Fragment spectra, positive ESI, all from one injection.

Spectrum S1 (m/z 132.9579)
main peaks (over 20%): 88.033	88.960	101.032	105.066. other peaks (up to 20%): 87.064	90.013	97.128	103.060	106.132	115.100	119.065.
Reads as inorganic or metal-containing ion. This scan alone may not settle the call. RT = 10.1 min

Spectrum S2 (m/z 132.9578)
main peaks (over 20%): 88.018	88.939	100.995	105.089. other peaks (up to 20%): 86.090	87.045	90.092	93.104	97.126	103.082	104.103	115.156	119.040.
Reads as inorganic or metal-containing ion. This scan alone may not settle the call. RT = 10.1 min

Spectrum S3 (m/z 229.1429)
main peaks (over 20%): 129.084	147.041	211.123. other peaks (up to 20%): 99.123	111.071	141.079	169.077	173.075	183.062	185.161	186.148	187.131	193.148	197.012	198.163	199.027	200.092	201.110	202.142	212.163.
Tentative composition C12H21O4+. This scan alone may not settle the call. Some main peaks are unassigned, so the spectrum may be mixed. RT = 10.1 min

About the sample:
Sample origin: Homo sapiens
Instrument: LTQ Orbitrap Velos (Thermo Scientific)
Material: maternal plasma
Study: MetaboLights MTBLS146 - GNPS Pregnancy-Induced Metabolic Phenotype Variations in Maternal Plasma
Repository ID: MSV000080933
